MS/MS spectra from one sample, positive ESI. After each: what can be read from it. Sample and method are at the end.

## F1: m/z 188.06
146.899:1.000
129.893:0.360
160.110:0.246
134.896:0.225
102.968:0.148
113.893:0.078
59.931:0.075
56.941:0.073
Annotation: Likely inorganic or metal-containing ion. Elutes at 2.2 min.

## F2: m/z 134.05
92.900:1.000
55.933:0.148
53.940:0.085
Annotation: Likely inorganic or metal-containing ion. A better scan would help confirm this. Elutes at 2.2 min.

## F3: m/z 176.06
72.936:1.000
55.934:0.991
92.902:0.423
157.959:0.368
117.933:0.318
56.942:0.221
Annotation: Likely inorganic or metal-containing ion. Elutes at 2.2 min.

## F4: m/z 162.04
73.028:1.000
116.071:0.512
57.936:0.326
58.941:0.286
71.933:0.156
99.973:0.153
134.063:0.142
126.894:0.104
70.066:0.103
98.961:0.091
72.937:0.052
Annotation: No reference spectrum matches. No confident formula. Elutes at 2.2 min.

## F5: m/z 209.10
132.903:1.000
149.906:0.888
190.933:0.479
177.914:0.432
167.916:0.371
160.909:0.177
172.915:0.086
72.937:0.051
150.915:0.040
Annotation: Likely inorganic or metal-containing ion. Elutes at 2.2 min.

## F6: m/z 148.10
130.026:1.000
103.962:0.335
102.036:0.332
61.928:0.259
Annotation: Likely inorganic or metal-containing ion. A better scan would help confirm this. Elutes at 2.2 min.

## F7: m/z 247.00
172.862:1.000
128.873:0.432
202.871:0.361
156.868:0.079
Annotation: Likely inorganic or metal-containing ion. Elutes at 2.2 min.

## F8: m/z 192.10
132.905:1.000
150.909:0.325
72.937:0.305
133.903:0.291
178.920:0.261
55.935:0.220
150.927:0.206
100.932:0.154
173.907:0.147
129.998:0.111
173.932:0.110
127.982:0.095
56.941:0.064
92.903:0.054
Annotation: Likely inorganic or metal-containing ion. Elutes at 2.2 min.

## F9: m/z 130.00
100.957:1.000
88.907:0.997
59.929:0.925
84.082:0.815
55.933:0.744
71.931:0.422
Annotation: Likely inorganic or metal-containing ion. Elutes at 2.1 min.

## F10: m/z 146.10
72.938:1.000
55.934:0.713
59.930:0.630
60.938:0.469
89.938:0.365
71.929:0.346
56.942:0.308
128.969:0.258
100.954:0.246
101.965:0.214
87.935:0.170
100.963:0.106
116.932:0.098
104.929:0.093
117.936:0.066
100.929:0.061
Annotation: Likely inorganic or metal-containing ion. Elutes at 2.2 min.

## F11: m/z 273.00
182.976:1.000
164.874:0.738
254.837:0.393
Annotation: Likely inorganic or metal-containing ion. A better scan would help confirm this. Elutes at 2.2 min.

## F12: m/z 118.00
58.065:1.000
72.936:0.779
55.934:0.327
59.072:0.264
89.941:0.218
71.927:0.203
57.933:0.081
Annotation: Likely inorganic or metal-containing ion. Elutes at 2.1 min.

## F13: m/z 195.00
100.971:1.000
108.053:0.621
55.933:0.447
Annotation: Likely inorganic or metal-containing ion. A better scan would help confirm this. Elutes at 2.1 min.

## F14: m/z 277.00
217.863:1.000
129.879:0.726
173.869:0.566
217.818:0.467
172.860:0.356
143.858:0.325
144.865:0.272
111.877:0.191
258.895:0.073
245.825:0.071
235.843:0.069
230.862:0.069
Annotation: Likely inorganic or metal-containing ion. A better scan would help confirm this. Elutes at 2.1 min.

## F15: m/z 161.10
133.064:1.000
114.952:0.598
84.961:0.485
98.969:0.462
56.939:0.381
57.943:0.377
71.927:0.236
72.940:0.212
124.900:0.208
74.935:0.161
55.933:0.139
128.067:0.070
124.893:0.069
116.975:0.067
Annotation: Likely inorganic or metal-containing ion. Elutes at 2.2 min.

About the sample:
Mass spectrometer: ABI Sciex 5600 TripleTOF
Study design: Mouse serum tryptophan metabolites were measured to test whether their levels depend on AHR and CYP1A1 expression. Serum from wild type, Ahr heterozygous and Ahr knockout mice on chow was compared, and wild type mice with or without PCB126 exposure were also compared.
Run type: standard
Sample metadata: chromatography: Reversed phase; ACQUITY UPLC BEH C18 (100 x 2.1mm,1.7um); material: Blood (serum)
Project: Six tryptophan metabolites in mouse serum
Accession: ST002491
